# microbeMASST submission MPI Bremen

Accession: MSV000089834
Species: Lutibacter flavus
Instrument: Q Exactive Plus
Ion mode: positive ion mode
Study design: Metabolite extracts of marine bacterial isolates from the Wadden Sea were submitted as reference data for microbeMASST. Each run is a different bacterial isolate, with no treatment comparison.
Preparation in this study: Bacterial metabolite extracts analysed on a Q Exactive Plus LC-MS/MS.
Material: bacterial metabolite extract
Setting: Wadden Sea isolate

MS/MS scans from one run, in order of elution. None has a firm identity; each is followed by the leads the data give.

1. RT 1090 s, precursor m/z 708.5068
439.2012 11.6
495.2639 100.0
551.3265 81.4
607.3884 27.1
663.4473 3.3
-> Formula candidates: C46H66N3O3+, score 0.17. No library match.

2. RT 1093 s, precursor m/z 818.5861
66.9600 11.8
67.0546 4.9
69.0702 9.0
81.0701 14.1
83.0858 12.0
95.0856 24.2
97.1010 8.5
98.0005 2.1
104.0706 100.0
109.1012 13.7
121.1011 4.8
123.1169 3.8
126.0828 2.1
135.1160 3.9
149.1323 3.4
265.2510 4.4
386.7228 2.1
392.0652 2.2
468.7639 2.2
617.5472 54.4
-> Low-mass fragments fit 109.1012 C8H13+, 104.0706 C4H10NO2+, 97.1010 C7H13+, 95.0856 C7H11+, 83.0858 C6H11+, 81.0701 C6H9+, 69.0702 C5H9+. Formula: undetermined. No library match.

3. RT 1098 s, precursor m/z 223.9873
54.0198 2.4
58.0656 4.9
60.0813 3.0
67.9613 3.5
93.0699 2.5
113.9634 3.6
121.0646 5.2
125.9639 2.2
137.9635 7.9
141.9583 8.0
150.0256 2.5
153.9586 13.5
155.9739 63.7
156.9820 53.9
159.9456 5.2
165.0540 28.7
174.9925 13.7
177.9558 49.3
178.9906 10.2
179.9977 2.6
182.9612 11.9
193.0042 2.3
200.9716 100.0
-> Likely inorganic or metal-containing ion.

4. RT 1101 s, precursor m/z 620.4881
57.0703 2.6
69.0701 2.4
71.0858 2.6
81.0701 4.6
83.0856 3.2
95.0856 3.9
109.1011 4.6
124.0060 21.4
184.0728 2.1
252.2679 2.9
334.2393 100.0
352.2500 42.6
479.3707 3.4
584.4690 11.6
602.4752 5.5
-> Tentatively Sulfobacin A, CC(C)CCCCCCCCCCCC(O)CC(=O)NC(CS(=O)(=O)O)C(O)CCCCCCCCCCCC(C)C or a related isomer (C34H69NO6S, [M+H]+).
Annotated peaks: 584.4690 C34H66NO4S+ loss of 2 H2O | 352.2500 C17H38NO4S+ | 334.2393 C17H36NO3S+ | 124.0060 C2H6NO3S+ | 109.1011 C8H13+ | 81.0701 C6H9+
Candidates for C34H69NO6S [M+H]+, with the chance of each: Sulfobacin A, CC(C)CCCCCCCCCCCC(O)CC(=O)NC(CS(=O)(=O)O)C(O)CCCCCCCCCCCC(C)C, p=55% | CCCCCCCCCCCCCCCC(O)C(=O)NC(CS(=O)(=O)O)C(O)CCCCCCCCCCCCCC, p=9% | not listed, p=36%

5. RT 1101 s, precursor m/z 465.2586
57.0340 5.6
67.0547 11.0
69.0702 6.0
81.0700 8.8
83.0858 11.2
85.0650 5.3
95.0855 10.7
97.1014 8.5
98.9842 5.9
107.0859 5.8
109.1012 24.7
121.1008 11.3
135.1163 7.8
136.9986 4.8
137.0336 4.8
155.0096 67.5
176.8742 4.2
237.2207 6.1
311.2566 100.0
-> A weak lead: LPG 16:1, C22H43O9P, [M+H-H2O]+.
Annotated peaks: 311.2566 C19H35O3+ loss of C3H7O5P | 237.2207 C16H29O+ | 155.0096 C3H8O5P+ | 136.9986 C3H6O4P+ | 135.1163 C10H15+ | 121.1008 C9H13+ | 109.1012 C8H13+ | 107.0859 C8H11+ | 98.9842 H4O4P+ | 97.1014 C7H13+ | 95.0855 C7H11+ | 85.0650 C5H9O+ | 83.0858 C6H11+ | 81.0700 C6H9+ | 69.0702 C5H9+ | 67.0547 C5H7+ | 57.0340 C3H5O+

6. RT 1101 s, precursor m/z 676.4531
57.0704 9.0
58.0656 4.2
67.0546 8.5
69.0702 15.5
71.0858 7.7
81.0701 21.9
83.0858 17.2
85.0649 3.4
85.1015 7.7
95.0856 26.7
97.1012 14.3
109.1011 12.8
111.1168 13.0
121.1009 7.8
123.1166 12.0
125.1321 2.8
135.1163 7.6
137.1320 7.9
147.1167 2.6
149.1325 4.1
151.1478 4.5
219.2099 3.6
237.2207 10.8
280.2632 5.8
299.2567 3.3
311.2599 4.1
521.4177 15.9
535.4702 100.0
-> Low-mass fragments fit 137.1320 C10H17+, 135.1163 C10H15+, 123.1166 C9H15+, 121.1009 C9H13+, 111.1168 C8H15+, 109.1011 C8H13+, 97.1012 C7H13+, 95.0856 C7H11+, 85.1015 C6H13+, 83.0858 C6H11+, 81.0701 C6H9+, 71.0858 C5H11+, 69.0702 C5H9+, 67.0546 C5H7+. Formula candidates: C35H67NO9P+, score 0.09. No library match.

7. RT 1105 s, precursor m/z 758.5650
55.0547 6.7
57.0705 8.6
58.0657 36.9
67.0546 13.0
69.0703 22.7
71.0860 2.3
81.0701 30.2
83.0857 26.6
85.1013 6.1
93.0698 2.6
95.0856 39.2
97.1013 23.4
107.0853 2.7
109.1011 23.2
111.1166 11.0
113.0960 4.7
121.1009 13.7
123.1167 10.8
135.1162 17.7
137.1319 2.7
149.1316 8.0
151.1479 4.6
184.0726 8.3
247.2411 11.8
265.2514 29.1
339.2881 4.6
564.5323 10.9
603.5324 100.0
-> C42H81NO8P+; most likely C42H80NO8P as [M+H]+. No structure assigned.
Annotated peaks: 603.5324 C39H71O4+ loss of C3H10NO4P | 564.5323 C36H70NO3+ loss of C6H11O5P | 339.2881 C21H39O3+ | 265.2514 C18H33O+ | 247.2411 C18H31+ | 184.0726 C5H15NO4P+ | 151.1479 C11H19+ | 149.1316 C11H17+ | 135.1162 C10H15+ | 123.1167 C9H15+ | 121.1009 C9H13+ | 113.0960 C7H13O+ | 111.1166 C8H15+ | 109.1011 C8H13+ | 97.1013 C7H13+ | 95.0856 C7H11+ | 85.1013 C6H13+ | 83.0857 C6H11+ | 81.0701 C6H9+ | 69.0703 C5H9+ | 67.0546 C5H7+ | 58.0657 C3H8N+ | 57.0705 C4H9+ | 55.0547 C4H7+
Candidates for C42H80NO8P [M+H]+, with the chance of each: CCCCCCCCC=CCCCCCCCC(=O)OCC(COP(=O)(O)OCCNC)OC(=O)CCCCCCCC=CCCCCCCCC, p=30% | CCCCCCCCC=CCCCCCCCC(=O)OCC(COP(=O)(O)OCCCN)OC(=O)CCCCCCCC=CCCCCCCCC, p=3% | not listed, p=67%

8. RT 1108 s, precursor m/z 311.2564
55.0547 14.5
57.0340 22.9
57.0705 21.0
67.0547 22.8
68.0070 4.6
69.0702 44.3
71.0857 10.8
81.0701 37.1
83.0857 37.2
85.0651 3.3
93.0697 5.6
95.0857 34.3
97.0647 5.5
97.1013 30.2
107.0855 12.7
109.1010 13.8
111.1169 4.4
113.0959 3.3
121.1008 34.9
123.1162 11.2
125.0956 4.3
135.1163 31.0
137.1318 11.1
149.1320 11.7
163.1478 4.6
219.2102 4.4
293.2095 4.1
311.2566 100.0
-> A weak lead: MG 16:1, C19H36O4, [M+H-H2O]+.
Annotated peaks: 311.2566 C19H35O3+ precursor | 219.2102 C16H27+ loss of C3H8O3 | 163.1478 C12H19+ loss of C7H16O3 | 149.1320 C11H17+ loss of C8H18O3 | 137.1318 C10H17+ loss of C9H18O3 | 135.1163 C10H15+ loss of C9H20O3 | 125.0956 C8H13O+ loss of C11H22O2 | 123.1162 C9H15+ loss of C10H20O3 | 121.1008 C9H13+ loss of C10H22O3 | 113.0959 C7H13O+ loss of C12H22O2 | 111.1169 C8H15+ | 109.1010 C8H13+ | 107.0855 C8H11+ | 97.1013 C7H13+ | 97.0647 C6H9O+ | 95.0857 C7H11+ | 93.0697 C7H9+ | 85.0651 C5H9O+ | 83.0857 C6H11+ | 81.0701 C6H9+ | 71.0857 C5H11+ | 69.0702 C5H9+ | 67.0547 C5H7+ | 57.0705 C4H9+ | 57.0340 C3H5O+ | 55.0547 C4H7+

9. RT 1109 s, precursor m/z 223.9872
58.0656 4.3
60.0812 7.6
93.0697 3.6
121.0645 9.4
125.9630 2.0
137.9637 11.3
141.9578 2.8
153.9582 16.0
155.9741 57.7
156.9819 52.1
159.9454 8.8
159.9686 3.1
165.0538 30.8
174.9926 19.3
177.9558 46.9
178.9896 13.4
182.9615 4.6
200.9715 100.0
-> Likely inorganic or metal-containing ion.

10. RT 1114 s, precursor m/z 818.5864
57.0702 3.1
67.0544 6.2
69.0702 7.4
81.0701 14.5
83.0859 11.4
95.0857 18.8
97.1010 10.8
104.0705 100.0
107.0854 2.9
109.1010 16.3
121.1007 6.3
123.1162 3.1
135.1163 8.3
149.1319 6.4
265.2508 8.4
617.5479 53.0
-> Low-mass fragments fit 149.1319 C11H17+, 135.1163 C10H15+, 121.1007 C9H13+, 109.1010 C8H13+, 104.0705 C4H10NO2+, 97.1010 C7H13+, 95.0857 C7H11+, 83.0859 C6H11+, 81.0701 C6H9+, 69.0702 C5H9+, 67.0544 C5H7+. Formula: undetermined. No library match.

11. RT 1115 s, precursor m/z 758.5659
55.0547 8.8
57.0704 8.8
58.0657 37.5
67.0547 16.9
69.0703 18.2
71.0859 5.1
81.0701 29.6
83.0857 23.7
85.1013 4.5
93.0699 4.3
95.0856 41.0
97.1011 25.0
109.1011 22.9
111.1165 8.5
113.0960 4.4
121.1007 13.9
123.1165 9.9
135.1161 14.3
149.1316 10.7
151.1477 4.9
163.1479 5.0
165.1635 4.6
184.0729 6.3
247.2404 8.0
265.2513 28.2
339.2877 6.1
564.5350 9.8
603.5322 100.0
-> C42H81NO8P+; most likely C42H80NO8P as [M+H]+. No structure assigned.
Annotated peaks: 603.5322 C39H71O4+ loss of C3H10NO4P | 564.5350 C36H70NO3+ loss of C6H11O5P | 339.2877 C21H39O3+ | 265.2513 C18H33O+ | 184.0729 C5H15NO4P+ | 165.1635 C12H21+ | 163.1479 C12H19+ | 151.1477 C11H19+ | 149.1316 C11H17+ | 135.1161 C10H15+ | 123.1165 C9H15+ | 121.1007 C9H13+ | 113.0960 C7H13O+ | 111.1165 C8H15+ | 109.1011 C8H13+ | 97.1011 C7H13+ | 95.0856 C7H11+ | 93.0699 C7H9+ | 85.1013 C6H13+ | 83.0857 C6H11+ | 81.0701 C6H9+ | 71.0859 C5H11+ | 69.0703 C5H9+ | 67.0547 C5H7+ | 58.0657 C3H8N+ | 57.0704 C4H9+ | 55.0547 C4H7+
Candidates for C42H80NO8P [M+H]+, with the chance of each: CCCCCCCCC=CCCCCCCCC(=O)OCC(COP(=O)(O)OCCNC)OC(=O)CCCCCCCC=CCCCCCCCC, p=30% | CCCCCCCCC=CCCCCCCCC(=O)OCC(COP(=O)(O)OCCCN)OC(=O)CCCCCCCC=CCCCCCCCC, p=3% | not listed, p=67%

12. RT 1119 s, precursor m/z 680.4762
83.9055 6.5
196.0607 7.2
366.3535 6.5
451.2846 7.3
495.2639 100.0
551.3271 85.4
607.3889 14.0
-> [M+NH4]+ of C42H63O4P; best candidate, uncertain: Tris(2,4-di-tert-butylphenyl)phosphate, CC(C)(C)c1ccc(OP(=O)(Oc2ccc(C(C)(C)C)cc2C(C)(C)C)Oc2ccc(C(C)(C)C)cc2C(C)(C)C)c(C(C)(C)C)c1.
Annotated peaks: 607.3889 C38H56O4P+ loss of C4H11N | 551.3271 C34H48O4P+ loss of C8H19N | 495.2639 C30H40O4P+ loss of C12H27N
Candidates for C42H63O4P [M+NH4]+, with the chance of each: Tris(2,4-di-tert-butylphenyl)phosphate, CC(C)(C)c1ccc(OP(=O)(Oc2ccc(C(C)(C)C)cc2C(C)(C)C)Oc2ccc(C(C)(C)C)cc2C(C)(C)C)c(C(C)(C)C)c1, p=62% | not listed, p=38%

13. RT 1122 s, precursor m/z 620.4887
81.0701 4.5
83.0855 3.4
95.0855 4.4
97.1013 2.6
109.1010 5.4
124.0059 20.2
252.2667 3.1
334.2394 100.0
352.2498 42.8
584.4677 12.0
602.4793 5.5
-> Tentatively Sulfobacin A, CC(C)CCCCCCCCCCCC(O)CC(=O)NC(CS(=O)(=O)O)C(O)CCCCCCCCCCCC(C)C or a related isomer (C34H69NO6S, [M+H]+).
Annotated peaks: 602.4793 C34H68NO5S+ loss of H2O | 584.4677 C34H66NO4S+ loss of 2 H2O | 352.2498 C17H38NO4S+ | 334.2394 C17H36NO3S+ | 124.0059 C2H6NO3S+ | 109.1010 C8H13+ | 95.0855 C7H11+ | 81.0701 C6H9+
Candidates for C34H69NO6S [M+H]+, with the chance of each: Sulfobacin A, CC(C)CCCCCCCCCCCC(O)CC(=O)NC(CS(=O)(=O)O)C(O)CCCCCCCCCCCC(C)C, p=55% | CCCCCCCCCCCCCCCC(O)C(=O)NC(CS(=O)(=O)O)C(O)CCCCCCCCCCCCCC, p=9% | not listed, p=36%

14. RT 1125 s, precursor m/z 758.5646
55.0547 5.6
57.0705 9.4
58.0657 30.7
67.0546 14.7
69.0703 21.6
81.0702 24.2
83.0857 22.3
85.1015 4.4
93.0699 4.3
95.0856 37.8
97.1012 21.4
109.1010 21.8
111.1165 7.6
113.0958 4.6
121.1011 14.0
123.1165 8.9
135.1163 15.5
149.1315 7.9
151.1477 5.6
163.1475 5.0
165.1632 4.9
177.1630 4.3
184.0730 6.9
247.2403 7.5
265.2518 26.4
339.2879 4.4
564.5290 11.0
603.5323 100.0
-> C42H81NO8P+; most likely C42H80NO8P as [M+H]+. No structure assigned.
Annotated peaks: 603.5323 C39H71O4+ loss of C3H10NO4P | 339.2879 C21H39O3+ | 265.2518 C18H33O+ | 184.0730 C5H15NO4P+ | 177.1630 C13H21+ | 165.1632 C12H21+ | 163.1475 C12H19+ | 151.1477 C11H19+ | 149.1315 C11H17+ | 135.1163 C10H15+ | 123.1165 C9H15+ | 121.1011 C9H13+ | 113.0958 C7H13O+ | 111.1165 C8H15+ | 109.1010 C8H13+ | 97.1012 C7H13+ | 95.0856 C7H11+ | 93.0699 C7H9+ | 85.1015 C6H13+ | 83.0857 C6H11+ | 81.0702 C6H9+ | 69.0703 C5H9+ | 67.0546 C5H7+ | 58.0657 C3H8N+ | 57.0705 C4H9+ | 55.0547 C4H7+
Candidates for C42H80NO8P [M+H]+, with the chance of each: CCCCCCCCC=CCCCCCCCC(=O)OCC(COP(=O)(O)OCCNC)OC(=O)CCCCCCCC=CCCCCCCCC, p=30% | CCCCCCCCC=CCCCCCCCC(=O)OCC(COP(=O)(O)OCCCN)OC(=O)CCCCCCCC=CCCCCCCCC, p=3% | not listed, p=67%

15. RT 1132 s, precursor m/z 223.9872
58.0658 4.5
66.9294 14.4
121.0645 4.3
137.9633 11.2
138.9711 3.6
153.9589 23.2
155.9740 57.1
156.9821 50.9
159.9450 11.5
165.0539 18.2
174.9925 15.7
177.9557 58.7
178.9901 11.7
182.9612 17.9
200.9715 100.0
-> Likely inorganic or metal-containing ion.

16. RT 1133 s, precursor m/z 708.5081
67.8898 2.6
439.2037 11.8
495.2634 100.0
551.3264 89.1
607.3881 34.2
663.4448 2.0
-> Formula candidates: C44H71NO4P+, score 0.13. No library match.

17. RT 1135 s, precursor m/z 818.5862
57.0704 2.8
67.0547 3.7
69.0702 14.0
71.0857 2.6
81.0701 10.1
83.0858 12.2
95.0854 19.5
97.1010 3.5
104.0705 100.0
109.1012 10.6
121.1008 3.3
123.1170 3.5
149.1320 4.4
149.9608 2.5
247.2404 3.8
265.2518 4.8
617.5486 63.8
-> Low-mass fragments fit 109.1012 C8H13+, 104.0705 C4H10NO2+, 95.0854 C7H11+, 83.0858 C6H11+, 81.0701 C6H9+, 69.0702 C5H9+. Formula: undetermined. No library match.

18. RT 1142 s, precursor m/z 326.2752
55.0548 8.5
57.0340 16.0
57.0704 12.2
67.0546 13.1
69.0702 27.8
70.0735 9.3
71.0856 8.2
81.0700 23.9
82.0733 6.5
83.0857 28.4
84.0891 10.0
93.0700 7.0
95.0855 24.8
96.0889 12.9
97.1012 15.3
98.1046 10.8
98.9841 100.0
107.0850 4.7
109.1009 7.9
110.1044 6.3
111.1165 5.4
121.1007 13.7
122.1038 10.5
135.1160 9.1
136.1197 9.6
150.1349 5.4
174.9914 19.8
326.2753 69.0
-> Composition C20H37O3+; not identified further. The selected precursor is its M+1 isotope peak.

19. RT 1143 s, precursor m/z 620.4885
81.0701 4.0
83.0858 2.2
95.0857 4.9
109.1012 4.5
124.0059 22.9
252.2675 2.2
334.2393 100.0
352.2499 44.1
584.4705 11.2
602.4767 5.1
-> Tentatively Sulfobacin A, CC(C)CCCCCCCCCCCC(O)CC(=O)NC(CS(=O)(=O)O)C(O)CCCCCCCCCCCC(C)C or a related isomer (C34H69NO6S, [M+H]+).
Annotated peaks: 584.4705 C34H66NO4S+ loss of 2 H2O | 352.2499 C17H38NO4S+ | 334.2393 C17H36NO3S+ | 124.0059 C2H6NO3S+ | 109.1012 C8H13+ | 95.0857 C7H11+ | 81.0701 C6H9+
Candidates for C34H69NO6S [M+H]+, with the chance of each: Sulfobacin A, CC(C)CCCCCCCCCCCC(O)CC(=O)NC(CS(=O)(=O)O)C(O)CCCCCCCCCCCC(C)C, p=55% | CCCCCCCCCCCCCCCC(O)C(=O)NC(CS(=O)(=O)O)C(O)CCCCCCCCCCCCCC, p=9% | not listed, p=36%
